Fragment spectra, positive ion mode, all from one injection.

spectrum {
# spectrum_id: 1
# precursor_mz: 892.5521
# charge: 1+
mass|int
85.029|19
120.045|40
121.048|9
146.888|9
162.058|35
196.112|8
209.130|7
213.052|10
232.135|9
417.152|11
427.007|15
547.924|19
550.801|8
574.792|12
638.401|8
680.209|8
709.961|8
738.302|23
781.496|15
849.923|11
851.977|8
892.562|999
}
Low-mass fragments fit 85.029 C4H5O2+. Eluted at 17.7 min.

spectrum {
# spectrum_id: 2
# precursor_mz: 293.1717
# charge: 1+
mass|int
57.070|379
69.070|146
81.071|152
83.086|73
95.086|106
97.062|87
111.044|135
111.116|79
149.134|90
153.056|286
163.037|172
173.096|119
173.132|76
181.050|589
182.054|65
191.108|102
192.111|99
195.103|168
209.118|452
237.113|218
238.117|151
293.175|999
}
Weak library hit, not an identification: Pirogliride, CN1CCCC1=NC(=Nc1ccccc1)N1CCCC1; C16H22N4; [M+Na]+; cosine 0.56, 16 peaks. Formula candidates: C17H25O4+, score 0.51. The first would be C17H24O4 as [M+H]+. Assuming C17H25O4+: main product ions: 237.113 C13H17O4+, 209.118 C12H17O3+, 195.103 C11H15O3+, 191.108 C12H15O2+, 181.050 C9H9O4+, 173.132 C13H17+, 173.096 C12H13O+, 111.116 C8H15+, 111.044 C6H7O2+, 95.086 C7H11+, 83.086 C6H11+, 81.071 C6H9+, 69.070 C5H9+, 57.070 C4H9+. Eluted at 17.6 min.

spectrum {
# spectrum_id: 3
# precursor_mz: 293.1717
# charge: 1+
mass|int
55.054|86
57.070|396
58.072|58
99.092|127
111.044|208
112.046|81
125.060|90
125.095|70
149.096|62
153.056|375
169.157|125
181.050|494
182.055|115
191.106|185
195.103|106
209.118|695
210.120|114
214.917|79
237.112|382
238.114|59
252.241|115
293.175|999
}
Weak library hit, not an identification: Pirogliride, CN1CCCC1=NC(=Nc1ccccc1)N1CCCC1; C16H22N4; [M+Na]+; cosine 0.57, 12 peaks. Formula candidates: C17H25O4+, score 0.50. The first would be C17H24O4 as [M+H]+. Assuming C17H25O4+: fragments: 237.112 C13H17O4+, 209.118 C12H17O3+, 191.106 C12H15O2+, 181.050 C9H9O4+, 149.096 C10H13O+, 125.060 C7H9O2+, 111.044 C6H7O2+, 57.070 C4H9+, 55.054 C4H7+. Precursor loses C4H8 to 237.112. Eluted at 17.7 min.

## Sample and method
Source: Streptomyces sp.
Study design: An endophytic Streptomyces strain from Citrus was cultured in two media and analysed by LC-MS for molecular networking. Culture broth (Meio) and mycelium (Micelio) extracts, some with XAD resin, were compared.
Strain: CBMAI 2043
Material: culture broth
Dataset: Endophytic Streptomyces sp. CBMAI 2043
